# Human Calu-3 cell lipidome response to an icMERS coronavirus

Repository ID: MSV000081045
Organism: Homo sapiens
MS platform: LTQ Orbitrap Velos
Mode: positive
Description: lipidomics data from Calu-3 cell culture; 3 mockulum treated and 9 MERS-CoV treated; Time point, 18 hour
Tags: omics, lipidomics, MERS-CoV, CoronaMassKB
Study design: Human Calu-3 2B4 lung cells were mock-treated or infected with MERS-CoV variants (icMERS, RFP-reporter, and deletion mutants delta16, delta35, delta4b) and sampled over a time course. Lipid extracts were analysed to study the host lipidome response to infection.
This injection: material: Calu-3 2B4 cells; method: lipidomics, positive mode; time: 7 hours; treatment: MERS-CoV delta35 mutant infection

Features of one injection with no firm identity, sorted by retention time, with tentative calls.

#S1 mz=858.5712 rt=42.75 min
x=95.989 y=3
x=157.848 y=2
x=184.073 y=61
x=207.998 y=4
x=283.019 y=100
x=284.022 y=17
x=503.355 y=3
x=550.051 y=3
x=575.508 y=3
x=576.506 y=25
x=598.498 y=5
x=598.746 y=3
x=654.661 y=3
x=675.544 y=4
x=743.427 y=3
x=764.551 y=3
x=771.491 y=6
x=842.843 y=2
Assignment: Ion formula probably C48H81N3O8P+. This ion alone may not settle the call.

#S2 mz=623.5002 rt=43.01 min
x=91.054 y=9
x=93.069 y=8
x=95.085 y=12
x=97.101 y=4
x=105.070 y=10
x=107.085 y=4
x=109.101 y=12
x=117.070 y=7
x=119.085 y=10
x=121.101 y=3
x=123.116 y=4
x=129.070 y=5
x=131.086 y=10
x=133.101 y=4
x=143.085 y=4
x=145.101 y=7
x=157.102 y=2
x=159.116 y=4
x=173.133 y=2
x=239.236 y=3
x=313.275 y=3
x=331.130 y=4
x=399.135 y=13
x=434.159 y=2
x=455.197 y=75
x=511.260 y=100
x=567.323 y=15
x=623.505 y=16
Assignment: Ion formula C41H67O4+; adduct and structure open. This scan alone may not settle the call. Much of the strong signal is not assigned to this ion.

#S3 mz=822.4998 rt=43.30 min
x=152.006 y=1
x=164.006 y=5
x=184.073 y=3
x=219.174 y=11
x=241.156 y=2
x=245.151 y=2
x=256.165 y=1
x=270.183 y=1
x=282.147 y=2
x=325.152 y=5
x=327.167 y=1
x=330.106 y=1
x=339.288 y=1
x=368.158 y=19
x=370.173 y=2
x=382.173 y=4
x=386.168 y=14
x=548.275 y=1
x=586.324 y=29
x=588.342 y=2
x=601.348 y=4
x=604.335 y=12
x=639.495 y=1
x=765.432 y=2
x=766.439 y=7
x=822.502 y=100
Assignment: C48H69N3NaO7+; most likely C48H69N3O7 as [M+Na]+. No structure assigned. (p = 0.89).
Possible structures for C48H69N3O7 [M+Na]+ (probability): CC(C)(C)c1cc(Cn2c(=O)n(Cc3cc(C(C)(C)C)c(O)c(C(C)(C)C)c3)c(=O)n(Cc3cc(C(C)(C)C)c(O)c(C(C)(C)CO)c3)c2=O)cc(C(C)(C)C)c1O (in silico) 7% | CC(C)(C)c1cc(Cn2c(=O)n(Cc3cc(C(C)(C)C)c(O)c(C(C)(C)C)c3)c(=O)n(C(O)c3cc(C(C)(C)C)c(O)c(C(C)(C)C)c3)c2=O)cc(C(C)(C)C)c1O (in silico) 4% | CC(C)(C)c1cc(Cn2c(=O)n(Cc3cc(C(C)(C)C)c(O)c(C(C)(C)C)c3)c(=O)n(Cc3cc(C(C)(C)C)c(O)c(C(C)(C)C)c3O)c2=O)cc(C(C)(C)C)c1O (in silico) 4% | none of these 85%
Annotated peaks: m/z 164.006 C4H3N3NaO3+ | m/z 184.073 C10H11NNaO+ | m/z 219.174 C15H23O+ | m/z 241.156 C15H22NaO+ | m/z 245.151 C14H22NaO2+ | m/z 270.183 C16H25NNaO+ | m/z 282.147 C16H21NNaO2+ | m/z 325.152 C17H22N2NaO3+ | m/z 368.158 C18H23N3NaO4+ | m/z 370.173 C18H25N3NaO4+ | m/z 382.173 C19H25N3NaO4+ | m/z 386.168 C18H25N3NaO5+ | m/z 601.348 C36H50NaO6+ | m/z 766.439 C44H61N3NaO7+ loss of C4H8 | m/z 822.502 C48H69N3NaO7+ (precursor)

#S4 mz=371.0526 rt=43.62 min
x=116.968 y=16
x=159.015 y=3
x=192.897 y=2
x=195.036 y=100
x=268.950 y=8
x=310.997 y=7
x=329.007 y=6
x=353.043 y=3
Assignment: Likely metal adduct ion. (p = 0.78)

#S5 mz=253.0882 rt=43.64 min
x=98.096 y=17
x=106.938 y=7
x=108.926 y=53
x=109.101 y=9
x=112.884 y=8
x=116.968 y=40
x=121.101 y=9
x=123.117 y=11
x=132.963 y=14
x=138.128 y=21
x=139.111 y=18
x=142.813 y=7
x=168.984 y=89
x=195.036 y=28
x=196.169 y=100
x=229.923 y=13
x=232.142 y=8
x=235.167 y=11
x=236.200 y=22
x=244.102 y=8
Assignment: Fragments with one fitting formula: 123.117 C9H15+, 121.101 C9H13+, 109.101 C8H13+.

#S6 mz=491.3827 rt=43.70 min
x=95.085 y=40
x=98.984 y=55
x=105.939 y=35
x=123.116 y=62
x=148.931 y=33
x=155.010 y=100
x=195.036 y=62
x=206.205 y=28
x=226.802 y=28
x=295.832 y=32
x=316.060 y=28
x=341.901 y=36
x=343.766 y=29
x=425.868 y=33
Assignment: Ion formula probably C29H51N2O4+. This scan alone may not settle the call.

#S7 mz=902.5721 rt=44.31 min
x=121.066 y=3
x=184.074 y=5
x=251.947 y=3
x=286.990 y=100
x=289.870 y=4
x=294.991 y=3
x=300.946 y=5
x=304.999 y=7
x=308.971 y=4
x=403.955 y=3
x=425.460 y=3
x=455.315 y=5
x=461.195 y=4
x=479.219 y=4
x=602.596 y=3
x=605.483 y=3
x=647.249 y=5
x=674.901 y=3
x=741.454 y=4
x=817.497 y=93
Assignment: Ion formula probably C47H85NO13P+. This ion alone may not settle the call. (p = 0.79).
Annotated peaks: m/z 184.074 C5H15NO4P+ | m/z 455.315 C29H43O4+ | m/z 461.195 C28H29O6+

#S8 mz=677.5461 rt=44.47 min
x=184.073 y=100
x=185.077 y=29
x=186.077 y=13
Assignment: Likely inorganic or metal-containing ion. This scan alone may not settle the call. (p = 0.75)

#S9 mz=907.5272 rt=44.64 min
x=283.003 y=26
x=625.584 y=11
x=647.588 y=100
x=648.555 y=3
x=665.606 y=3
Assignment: Ion formula C47H81NaO13P+; adduct and structure open. This scan alone may not settle the call.

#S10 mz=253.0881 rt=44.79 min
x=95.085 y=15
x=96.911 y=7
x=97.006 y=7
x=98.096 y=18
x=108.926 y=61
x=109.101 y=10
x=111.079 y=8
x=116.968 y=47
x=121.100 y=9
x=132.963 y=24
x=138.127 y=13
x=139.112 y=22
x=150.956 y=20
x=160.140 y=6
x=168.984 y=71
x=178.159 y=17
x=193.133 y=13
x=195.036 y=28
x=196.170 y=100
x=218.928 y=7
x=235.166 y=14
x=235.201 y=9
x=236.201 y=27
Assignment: Fragments with one fitting formula: 139.112 C9H15O+, 109.101 C8H13+, 95.085 C7H11+.

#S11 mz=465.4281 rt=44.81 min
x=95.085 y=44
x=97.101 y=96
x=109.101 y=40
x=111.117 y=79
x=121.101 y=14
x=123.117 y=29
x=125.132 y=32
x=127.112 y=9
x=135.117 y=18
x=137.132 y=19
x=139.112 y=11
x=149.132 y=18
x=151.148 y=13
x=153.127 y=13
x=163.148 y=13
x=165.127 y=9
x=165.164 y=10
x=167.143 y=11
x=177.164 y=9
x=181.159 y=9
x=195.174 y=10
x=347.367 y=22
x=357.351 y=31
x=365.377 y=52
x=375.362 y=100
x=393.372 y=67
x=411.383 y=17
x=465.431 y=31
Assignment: Ion formula probably C30H57O3+. (p = 0.58).
Annotated peaks: m/z 95.085 C7H11+ | m/z 97.101 C7H13+ | m/z 109.101 C8H13+ | m/z 111.117 C8H15+ | m/z 121.101 C9H13+ | m/z 123.117 C9H15+ | m/z 125.132 C9H17+ | m/z 127.112 C8H15O+ | m/z 135.117 C10H15+ | m/z 137.132 C10H17+ | m/z 139.112 C9H15O+ | m/z 149.132 C11H17+ | m/z 151.148 C11H19+ | m/z 153.127 C10H17O+ | m/z 163.148 C12H19+ | m/z 165.127 C11H17O+ | m/z 165.164 C12H21+ | m/z 167.143 C11H19O+ | m/z 177.164 C13H21+ | m/z 181.159 C12H21O+ | m/z 195.174 C13H23O+ | m/z 347.367 C25H47+ | m/z 365.377 C25H49O+ | m/z 375.362 C26H47O+ loss of C4H10O2 | m/z 393.372 C26H49O2+ loss of C4H8O | m/z 411.383 C26H51O3+ loss of C4H6 | m/z 465.431 C30H57O3+ (precursor)

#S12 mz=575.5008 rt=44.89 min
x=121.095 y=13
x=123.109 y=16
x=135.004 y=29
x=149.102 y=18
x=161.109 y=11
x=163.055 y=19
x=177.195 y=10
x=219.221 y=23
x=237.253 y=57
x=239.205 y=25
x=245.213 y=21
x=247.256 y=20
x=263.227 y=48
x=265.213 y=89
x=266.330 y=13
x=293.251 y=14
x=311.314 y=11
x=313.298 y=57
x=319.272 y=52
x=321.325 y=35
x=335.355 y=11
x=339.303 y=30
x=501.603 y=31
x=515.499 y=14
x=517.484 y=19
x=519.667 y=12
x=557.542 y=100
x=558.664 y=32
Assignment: Ion formula C37H67O4+; adduct and structure open. This scan alone may not settle the call.

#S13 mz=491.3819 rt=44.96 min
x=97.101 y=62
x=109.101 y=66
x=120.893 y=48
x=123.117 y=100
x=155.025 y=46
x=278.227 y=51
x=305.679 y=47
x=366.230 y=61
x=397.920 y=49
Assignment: Ion formula probably C29H51N2O4+. This scan alone may not settle the call. (p = 0.70).
Possible structures for C29H47NO4 [M+NH4]+ (probability): CC(=O)OC1CCC2(C)C(=C([N+](=O)[O-])CC3C2CCC2(C)C(C(C)CCCC(C)C)CCC32)C1 25% | CC(=O)OC1CCC2(C)C(=CC([N+](=O)[O-])C3C2CCC2(C)C(C(C)CCCC(C)C)CCC32)C1 5% | CC(=O)OC1=C([N+](=O)[O-])CC2(C)C(CCC3C2CCC2(C)C(C(C)CCCC(C)C)CCC32)C1 4% | CC(=O)OC1CCC2(C)C(=C([N+](=O)[O-])CC3C2CCC2(C)C(CC(C)CCC(C)C)CCC32)C1 3% | none of these 63%
Annotated peaks: m/z 97.101 C7H13+ | m/z 109.101 C8H13+ | m/z 123.117 C9H15+

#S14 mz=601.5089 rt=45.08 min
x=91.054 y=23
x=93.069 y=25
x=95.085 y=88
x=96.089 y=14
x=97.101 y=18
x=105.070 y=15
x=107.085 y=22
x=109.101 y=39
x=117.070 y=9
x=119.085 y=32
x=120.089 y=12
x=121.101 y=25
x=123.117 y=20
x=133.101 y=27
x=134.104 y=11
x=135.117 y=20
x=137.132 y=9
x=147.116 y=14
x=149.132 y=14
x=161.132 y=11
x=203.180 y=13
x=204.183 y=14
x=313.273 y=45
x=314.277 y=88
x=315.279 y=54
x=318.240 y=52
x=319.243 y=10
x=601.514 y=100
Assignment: Fragments with one fitting formula: 161.132 C12H17+, 149.132 C11H17+, 147.116 C11H15+, 137.132 C10H17+, 135.117 C10H15+, 133.101 C10H13+, 123.117 C9H15+, 121.101 C9H13+, 119.085 C9H11+, 117.070 C9H9+, 109.101 C8H13+, 107.085 C8H11+, 105.070 C8H9+, 97.101 C7H13+, 95.085 C7H11+, 93.069 C7H9+, 91.054 C7H7+. Commonly read as 91.054 (benzyl or tropylium), though other structures fit.

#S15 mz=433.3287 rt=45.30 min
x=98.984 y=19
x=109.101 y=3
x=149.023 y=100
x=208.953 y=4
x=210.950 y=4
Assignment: Ion formula probably C27H45O4+. (p = 0.58).
Possible structures for C27H44O4 [M+H]+ (probability): 2-O-decyl 1-O-nonyl benzene-1,2-dicarboxylate, CCCCCCCCCCOC(=O)c1ccccc1C(=O)OCCCCCCCCC 16% | none of these 84%
Annotated peaks: m/z 149.023 C8H5O3+

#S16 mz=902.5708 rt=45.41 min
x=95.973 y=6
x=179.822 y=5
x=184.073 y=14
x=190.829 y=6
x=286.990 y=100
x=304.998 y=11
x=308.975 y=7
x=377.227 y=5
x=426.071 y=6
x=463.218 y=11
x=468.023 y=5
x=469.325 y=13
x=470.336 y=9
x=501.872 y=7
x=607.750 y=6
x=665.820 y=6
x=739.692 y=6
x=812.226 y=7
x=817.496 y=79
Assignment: Ion formula probably C47H85NO13P+. This ion alone may not settle the call. (p = 0.89).
Annotated peaks: m/z 184.073 C5H15NO4P+ | m/z 377.227 C29H29+

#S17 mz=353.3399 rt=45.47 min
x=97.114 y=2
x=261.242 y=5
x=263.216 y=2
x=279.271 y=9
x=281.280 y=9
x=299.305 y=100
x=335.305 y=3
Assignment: Ion formula probably C23H45O2+. This scan alone may not settle the call.

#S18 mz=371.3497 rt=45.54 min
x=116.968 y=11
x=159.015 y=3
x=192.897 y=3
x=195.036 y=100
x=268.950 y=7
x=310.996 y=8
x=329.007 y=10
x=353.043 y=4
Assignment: Ion formula probably C23H47O3+. This scan alone may not settle the call. Much of the strong signal is not assigned to this ion.

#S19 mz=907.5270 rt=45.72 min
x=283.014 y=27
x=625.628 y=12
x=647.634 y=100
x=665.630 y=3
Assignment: Ion formula C47H81NaO13P+; adduct and structure open. This scan alone may not settle the call. Much of the strong signal is not assigned to this ion.
